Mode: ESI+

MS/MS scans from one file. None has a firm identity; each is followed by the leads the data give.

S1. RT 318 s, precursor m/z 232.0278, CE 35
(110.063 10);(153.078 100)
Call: Ion formula C8H10NO5S+; adduct and structure open. This scan alone may not settle the call. Much of the strong signal is not assigned to this ion.

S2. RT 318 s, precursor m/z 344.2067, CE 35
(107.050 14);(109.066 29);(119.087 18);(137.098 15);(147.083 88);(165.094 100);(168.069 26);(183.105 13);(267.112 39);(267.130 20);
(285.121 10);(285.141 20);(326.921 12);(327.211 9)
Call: C17H30NO6+; most likely C17H26O6 as [M+NH4]+. No structure assigned. Much of the strong signal is not assigned to this ion.

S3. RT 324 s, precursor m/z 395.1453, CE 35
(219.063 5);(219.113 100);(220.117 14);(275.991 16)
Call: C18H23N2O8+; most likely C18H22N2O8 as [M+H]+. No structure assigned.
Assigned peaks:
- 219.113: C12H15N2O2+ loss of C6H8O6

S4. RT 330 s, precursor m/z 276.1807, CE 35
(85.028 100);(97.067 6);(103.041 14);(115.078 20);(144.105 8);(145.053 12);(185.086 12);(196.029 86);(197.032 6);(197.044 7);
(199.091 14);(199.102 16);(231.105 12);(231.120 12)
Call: A weak lead: CAR 6:0;O, C13H25NO5, [M+H]+. Much of the strong signal is not assigned to this ion.

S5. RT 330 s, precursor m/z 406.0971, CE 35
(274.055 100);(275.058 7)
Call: Tentatively S-N6-succinyladenosine, O=C(O)CC(Nc1ncnc2c1ncn2C1OC(CO)C(O)C1O)C(=O)O (C14H17N5O8, [M+Na]+). Likely class: Purine nucleosides.
Possible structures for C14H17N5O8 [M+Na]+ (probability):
- 67% S-N6-succinyladenosine, O=C(O)CC(Nc1ncnc2c1ncn2C1OC(CO)C(O)C1O)C(=O)O
- 33% not listed
Assigned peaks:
- 274.055: C9H9N5NaO4+ loss of C5H8O4

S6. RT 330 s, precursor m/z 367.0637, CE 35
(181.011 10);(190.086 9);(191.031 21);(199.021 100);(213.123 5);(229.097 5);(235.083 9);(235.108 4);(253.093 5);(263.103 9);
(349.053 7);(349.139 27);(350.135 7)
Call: Tentative composition C14H16NaO10+.
Assigned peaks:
- 181.011: C6H6NaO5+ loss of C8H10O5
- 191.031: C8H8NaO4+ loss of C6H8O6
- 199.021: C6H8NaO6+ loss of C8H8O4
- 349.053: C14H14NaO9+ loss of H2O

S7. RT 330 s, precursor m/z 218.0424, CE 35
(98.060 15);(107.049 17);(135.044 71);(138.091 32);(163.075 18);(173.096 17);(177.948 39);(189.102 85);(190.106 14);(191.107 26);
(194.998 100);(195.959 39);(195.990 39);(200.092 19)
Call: Ion formula C9H9NNaO4+; adduct and structure open. Another ion of the same compound would help confirm this. Much of the strong signal is not assigned to this ion.

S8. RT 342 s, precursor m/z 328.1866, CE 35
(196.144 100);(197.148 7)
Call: C15H26N3O5+; most likely C15H25N3O5 as [M+H]+. No structure assigned.
Assigned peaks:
- 196.144: C10H18N3O+ loss of C5H8O4
